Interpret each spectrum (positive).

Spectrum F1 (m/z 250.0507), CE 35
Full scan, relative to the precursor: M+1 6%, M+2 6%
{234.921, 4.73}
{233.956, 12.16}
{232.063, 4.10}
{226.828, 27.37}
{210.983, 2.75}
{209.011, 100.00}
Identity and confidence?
Reads as inorganic or metal-containing ion. A better scan would help confirm this. Confidence 0.78. Eluted at 798 s.

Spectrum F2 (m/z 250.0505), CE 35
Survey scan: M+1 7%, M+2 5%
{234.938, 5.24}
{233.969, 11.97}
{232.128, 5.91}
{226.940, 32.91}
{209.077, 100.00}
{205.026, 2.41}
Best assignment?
Reads as inorganic or metal-containing ion. A better scan would help confirm this. Confidence 0.78. Eluted at 780 s.

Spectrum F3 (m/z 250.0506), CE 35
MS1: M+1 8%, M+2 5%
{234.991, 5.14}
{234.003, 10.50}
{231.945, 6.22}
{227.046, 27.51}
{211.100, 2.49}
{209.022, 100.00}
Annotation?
Reads as inorganic or metal-containing ion. A better scan would help confirm this. Confidence 0.78. Eluted at 785 s.

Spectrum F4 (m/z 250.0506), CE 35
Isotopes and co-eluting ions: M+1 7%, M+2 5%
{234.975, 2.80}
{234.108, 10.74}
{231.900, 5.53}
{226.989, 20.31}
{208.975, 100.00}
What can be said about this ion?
Reads as inorganic or metal-containing ion. A better scan would help confirm this. Confidence 0.78. Eluted at 793 s.

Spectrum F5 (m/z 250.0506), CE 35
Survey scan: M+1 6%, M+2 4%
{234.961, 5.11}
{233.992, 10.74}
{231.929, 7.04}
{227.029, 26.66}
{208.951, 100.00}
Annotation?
Reads as inorganic or metal-containing ion. A better scan would help confirm this. Confidence 0.78. Eluted at 788 s.

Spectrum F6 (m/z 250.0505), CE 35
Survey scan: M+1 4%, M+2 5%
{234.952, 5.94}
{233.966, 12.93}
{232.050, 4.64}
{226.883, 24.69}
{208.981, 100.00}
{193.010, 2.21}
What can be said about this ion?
Reads as inorganic or metal-containing ion. Confidence 0.80. Eluted at 830 s.

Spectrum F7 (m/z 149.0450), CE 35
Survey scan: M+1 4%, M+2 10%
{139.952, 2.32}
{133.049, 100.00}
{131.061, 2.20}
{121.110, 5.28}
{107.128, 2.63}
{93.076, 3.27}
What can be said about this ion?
Best ion formula, uncertain: C5H9O5+. Eluted at 799 s.

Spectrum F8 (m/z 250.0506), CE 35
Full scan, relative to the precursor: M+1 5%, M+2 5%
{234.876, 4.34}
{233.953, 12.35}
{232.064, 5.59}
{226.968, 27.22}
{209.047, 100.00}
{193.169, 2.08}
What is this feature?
Reads as inorganic or metal-containing ion. A better scan would help confirm this. Confidence 0.78. Eluted at 822 s.

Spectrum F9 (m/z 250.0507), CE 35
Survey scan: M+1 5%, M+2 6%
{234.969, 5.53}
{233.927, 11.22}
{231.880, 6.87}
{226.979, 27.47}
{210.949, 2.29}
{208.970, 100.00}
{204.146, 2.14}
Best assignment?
Reads as inorganic or metal-containing ion. A better scan would help confirm this. Confidence 0.78. Eluted at 817 s.

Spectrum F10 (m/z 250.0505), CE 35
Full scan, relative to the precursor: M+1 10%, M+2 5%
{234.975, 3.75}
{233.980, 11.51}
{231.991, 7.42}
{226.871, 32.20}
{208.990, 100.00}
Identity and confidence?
Reads as inorganic or metal-containing ion. A better scan would help confirm this. Confidence 0.78. Eluted at 801 s.

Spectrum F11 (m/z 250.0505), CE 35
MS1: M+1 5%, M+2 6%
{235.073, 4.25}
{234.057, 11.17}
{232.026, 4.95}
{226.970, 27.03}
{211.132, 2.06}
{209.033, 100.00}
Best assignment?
Reads as inorganic or metal-containing ion. A better scan would help confirm this. Confidence 0.78. Eluted at 827 s.

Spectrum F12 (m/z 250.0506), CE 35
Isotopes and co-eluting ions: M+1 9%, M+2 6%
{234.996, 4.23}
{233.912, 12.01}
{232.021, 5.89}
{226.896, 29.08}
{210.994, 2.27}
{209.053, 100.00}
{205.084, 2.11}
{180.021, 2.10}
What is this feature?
Reads as inorganic or metal-containing ion. A better scan would help confirm this. Confidence 0.78. Eluted at 790 s.

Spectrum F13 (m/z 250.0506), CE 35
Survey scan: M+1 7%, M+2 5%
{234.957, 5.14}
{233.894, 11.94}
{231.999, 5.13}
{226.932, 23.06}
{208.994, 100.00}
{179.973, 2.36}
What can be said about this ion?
Reads as inorganic or metal-containing ion. A better scan would help confirm this. Confidence 0.78. Eluted at 796 s.

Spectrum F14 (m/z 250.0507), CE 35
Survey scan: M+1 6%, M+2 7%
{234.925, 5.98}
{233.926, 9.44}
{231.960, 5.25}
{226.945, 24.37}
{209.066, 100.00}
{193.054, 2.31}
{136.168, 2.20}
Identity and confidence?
Reads as inorganic or metal-containing ion. A better scan would help confirm this. Confidence 0.78. Eluted at 809 s.

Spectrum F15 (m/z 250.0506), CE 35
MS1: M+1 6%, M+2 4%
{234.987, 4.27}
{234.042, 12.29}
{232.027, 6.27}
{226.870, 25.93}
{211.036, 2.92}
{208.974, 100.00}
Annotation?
Reads as inorganic or metal-containing ion. A better scan would help confirm this. Confidence 0.78. Eluted at 819 s.

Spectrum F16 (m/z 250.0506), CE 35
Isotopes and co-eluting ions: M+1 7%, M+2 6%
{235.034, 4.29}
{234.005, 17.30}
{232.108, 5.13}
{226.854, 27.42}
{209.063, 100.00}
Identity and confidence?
Reads as inorganic or metal-containing ion. A better scan would help confirm this. Confidence 0.78. Eluted at 803 s.

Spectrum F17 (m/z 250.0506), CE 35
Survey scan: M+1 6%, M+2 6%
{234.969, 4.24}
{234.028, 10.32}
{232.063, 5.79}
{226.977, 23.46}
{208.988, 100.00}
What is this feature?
Reads as inorganic or metal-containing ion. A better scan would help confirm this. Confidence 0.78. Eluted at 824 s.

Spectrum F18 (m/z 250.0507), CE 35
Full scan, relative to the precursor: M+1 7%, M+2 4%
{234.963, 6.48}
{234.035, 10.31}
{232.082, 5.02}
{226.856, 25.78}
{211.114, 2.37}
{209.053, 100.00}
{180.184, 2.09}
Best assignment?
Reads as inorganic or metal-containing ion. A better scan would help confirm this. Confidence 0.78. Eluted at 814 s.

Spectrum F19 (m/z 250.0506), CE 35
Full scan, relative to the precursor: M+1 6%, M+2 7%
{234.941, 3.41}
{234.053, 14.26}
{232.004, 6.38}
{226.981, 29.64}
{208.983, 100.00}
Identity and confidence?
Reads as inorganic or metal-containing ion. A better scan would help confirm this. Confidence 0.78. Eluted at 775 s.

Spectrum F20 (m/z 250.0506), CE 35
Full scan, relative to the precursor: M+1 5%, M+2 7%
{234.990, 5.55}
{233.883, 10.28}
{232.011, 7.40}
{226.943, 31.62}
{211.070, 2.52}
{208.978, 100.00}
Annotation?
Reads as inorganic or metal-containing ion. Confidence 0.80. Eluted at 777 s.

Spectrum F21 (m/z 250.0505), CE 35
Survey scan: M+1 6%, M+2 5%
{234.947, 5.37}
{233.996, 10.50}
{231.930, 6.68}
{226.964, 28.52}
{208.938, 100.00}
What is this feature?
Reads as inorganic or metal-containing ion. Confidence 0.65. Eluted at 832 s.

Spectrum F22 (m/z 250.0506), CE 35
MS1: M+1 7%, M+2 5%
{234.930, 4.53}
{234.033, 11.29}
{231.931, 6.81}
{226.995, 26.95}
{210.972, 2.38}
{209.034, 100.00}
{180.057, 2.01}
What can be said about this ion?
Reads as inorganic or metal-containing ion. A better scan would help confirm this. Confidence 0.78. Eluted at 806 s.

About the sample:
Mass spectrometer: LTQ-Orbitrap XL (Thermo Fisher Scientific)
Sample metadata: blank injection
Dataset: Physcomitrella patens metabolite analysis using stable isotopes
